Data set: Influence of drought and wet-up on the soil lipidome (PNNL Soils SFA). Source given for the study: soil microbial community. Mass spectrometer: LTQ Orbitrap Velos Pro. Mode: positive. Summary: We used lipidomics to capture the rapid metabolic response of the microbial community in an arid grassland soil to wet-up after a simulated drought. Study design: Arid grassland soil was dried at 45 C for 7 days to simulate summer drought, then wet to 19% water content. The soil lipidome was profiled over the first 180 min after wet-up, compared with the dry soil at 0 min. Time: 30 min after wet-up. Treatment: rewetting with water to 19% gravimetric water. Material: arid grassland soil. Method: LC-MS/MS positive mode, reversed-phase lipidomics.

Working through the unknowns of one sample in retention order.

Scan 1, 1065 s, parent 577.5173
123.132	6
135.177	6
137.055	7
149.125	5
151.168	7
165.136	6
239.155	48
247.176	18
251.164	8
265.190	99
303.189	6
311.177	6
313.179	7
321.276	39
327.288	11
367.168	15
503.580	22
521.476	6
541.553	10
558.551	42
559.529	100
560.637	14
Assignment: Best ion formula, uncertain: C37H69O4+. This scan alone may not settle the call.

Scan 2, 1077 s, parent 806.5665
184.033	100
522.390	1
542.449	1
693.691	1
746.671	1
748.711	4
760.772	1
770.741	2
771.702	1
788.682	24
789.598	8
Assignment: Best ion formula, uncertain: C46H81NO8P+.

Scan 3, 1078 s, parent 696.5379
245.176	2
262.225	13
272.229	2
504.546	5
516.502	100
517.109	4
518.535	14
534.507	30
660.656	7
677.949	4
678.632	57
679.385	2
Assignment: Reads as inorganic or metal-containing ion.

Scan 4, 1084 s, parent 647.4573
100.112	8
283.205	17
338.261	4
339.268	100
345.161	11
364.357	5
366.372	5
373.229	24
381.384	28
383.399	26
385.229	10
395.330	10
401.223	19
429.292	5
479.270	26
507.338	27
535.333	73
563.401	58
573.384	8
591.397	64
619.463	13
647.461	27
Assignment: Best ion formula, uncertain: C42H64O3P+. Class: Benzene and substituted derivatives.
Peak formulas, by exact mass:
  345.161 C20H26O3P+
  401.223 C24H34O3P+
  479.270 C30H40O3P+ (loss of C12H24)
  535.333 C34H48O3P+ (loss of C8H16)
  647.461 precursor
Chance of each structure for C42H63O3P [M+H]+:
  Irgafos 168, CC(C)(C)c1ccc(OP(Oc2ccc(C(C)(C)C)cc2C(C)(C)C)Oc2ccc(C(C)(C)C)cc2C(C)(C)C)c(C(C)(C)C)c1 24%
  tris(3,5-ditert-butylphenyl) phosphite, CC(C)(C)c1cc(OP(Oc2cc(C(C)(C)C)cc(C(C)(C)C)c2)Oc2cc(C(C)(C)C)cc(C(C)(C)C)c2)cc(C(C)(C)C)c1 4%
  other 72%

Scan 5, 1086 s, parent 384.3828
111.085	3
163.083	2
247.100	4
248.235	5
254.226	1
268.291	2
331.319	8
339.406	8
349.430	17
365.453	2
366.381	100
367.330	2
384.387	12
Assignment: Best ion formula, uncertain: C24H50NO2+. Much of the strong signal is not assigned to this ion.

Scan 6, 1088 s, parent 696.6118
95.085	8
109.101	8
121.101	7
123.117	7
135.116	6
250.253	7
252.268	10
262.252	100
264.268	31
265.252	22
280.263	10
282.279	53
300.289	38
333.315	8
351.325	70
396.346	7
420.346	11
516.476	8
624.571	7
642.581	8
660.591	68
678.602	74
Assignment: A weak lead: Cer 42:2;O5, C42H81NO6, [M+H]+.
Peak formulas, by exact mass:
  95.085 C7H11+
  109.101 C8H13+
  121.101 C9H13+
  123.117 C9H15+
  135.116 C10H15+
  250.253 C17H32N+
  252.268 C17H34N+
  262.252 C18H32N+
  264.268 C18H34N+
  265.252 C18H33O+
  280.263 C18H34NO+
  282.279 C18H36NO+
  300.289 C18H38NO2+
  333.315 C23H41O+
  351.325 C23H43O2+
  396.346 C24H46NO3+
  624.571 C42H74NO2+ (loss of H8O4)
  642.581 C42H76NO3+ (loss of 3 H2O)
  660.591 C42H78NO4+ (loss of 2 H2O)
  678.602 C42H80NO5+ (loss of H2O)

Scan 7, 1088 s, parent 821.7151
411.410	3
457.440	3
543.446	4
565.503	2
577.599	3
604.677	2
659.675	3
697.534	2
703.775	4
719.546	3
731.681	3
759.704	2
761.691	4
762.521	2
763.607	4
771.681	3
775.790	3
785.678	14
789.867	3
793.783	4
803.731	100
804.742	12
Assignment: Best ion formula, uncertain: C58H93O2+. Another ion of the same compound would help confirm this. Much of the strong signal is not assigned to this ion.

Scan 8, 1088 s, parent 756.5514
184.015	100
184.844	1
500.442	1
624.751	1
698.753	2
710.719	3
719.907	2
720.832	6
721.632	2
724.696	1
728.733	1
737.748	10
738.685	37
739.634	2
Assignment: Likely the lipid PC 34:3 (C42H78NO8P, [M+H]+).
Peak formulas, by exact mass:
  184.015 C7H7NO3P+

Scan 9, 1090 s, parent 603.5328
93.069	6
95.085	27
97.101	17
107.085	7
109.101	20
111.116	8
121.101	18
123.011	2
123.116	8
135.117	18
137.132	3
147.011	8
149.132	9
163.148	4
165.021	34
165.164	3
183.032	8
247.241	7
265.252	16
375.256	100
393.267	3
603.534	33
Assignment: Best ion formula, uncertain: C39H71O4+.

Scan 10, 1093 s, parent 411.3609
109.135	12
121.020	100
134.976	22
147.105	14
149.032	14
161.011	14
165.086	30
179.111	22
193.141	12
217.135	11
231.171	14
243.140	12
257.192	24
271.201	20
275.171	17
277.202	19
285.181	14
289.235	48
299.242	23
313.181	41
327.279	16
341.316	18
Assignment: The ion is C29H47O+. This scan alone may not settle the call. Much of the strong signal is not assigned to this ion.

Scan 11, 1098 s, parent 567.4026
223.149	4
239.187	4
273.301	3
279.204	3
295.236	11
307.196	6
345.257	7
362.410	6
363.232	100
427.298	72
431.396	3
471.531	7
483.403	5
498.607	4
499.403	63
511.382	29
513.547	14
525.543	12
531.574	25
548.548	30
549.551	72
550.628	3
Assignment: The ion is C36H55O5+. This scan alone may not settle the call. Much of the strong signal is not assigned to this ion.

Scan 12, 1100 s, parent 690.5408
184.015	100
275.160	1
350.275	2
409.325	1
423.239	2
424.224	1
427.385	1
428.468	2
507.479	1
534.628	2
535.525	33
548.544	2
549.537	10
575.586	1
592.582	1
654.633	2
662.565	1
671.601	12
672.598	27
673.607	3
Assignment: Best ion formula, uncertain: C38H77NO7P+. This scan alone may not settle the call.
Peak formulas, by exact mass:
  184.015 C7H7NO3P+

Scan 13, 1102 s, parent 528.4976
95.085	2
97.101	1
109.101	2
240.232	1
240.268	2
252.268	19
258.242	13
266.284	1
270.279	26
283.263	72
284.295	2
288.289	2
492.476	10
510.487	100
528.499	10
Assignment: A weak lead: Cer 32:0;O3, C32H65NO4, [M+H]+.
Peak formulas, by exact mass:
  252.268 C17H34N+
  258.242 C15H32NO2+
  270.279 C17H36NO+
  283.263 C18H35O2+
  492.476 C32H62NO2+ (loss of 2 H2O)
  510.487 C32H64NO3+ (loss of H2O)
  528.499 precursor

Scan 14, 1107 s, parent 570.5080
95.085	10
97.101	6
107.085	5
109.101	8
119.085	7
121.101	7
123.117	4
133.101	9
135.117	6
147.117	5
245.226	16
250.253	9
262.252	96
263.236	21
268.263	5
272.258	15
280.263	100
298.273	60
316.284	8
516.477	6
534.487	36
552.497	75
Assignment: C34H68NO5+; most likely C34H67NO5 as [M+H]+. No structure assigned.
Peak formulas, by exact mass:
  95.085 C7H11+
  97.101 C7H13+
  107.085 C8H11+
  109.101 C8H13+
  119.085 C9H11+
  121.101 C9H13+
  123.117 C9H15+
  133.101 C10H13+
  135.117 C10H15+
  147.117 C11H15+
  245.226 C18H29+
  250.253 C17H32N+
  262.252 C18H32N+
  263.236 C18H31O+
  268.263 C17H34NO+
  272.258 C16H34NO2+
  280.263 C18H34NO+
  298.273 C18H36NO2+
  316.284 C18H38NO3+
  516.477 C34H62NO2+ (loss of 3 H2O)
  534.487 C34H64NO3+ (loss of 2 H2O)
  552.497 C34H66NO4+ (loss of H2O)

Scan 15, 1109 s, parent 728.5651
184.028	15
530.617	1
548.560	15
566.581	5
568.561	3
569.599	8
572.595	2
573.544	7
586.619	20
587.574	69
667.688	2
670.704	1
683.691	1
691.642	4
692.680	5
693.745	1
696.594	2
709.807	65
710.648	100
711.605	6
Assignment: Best ion formula, uncertain: C41H78NO9+. This scan alone may not settle the call. Much of the strong signal is not assigned to this ion.
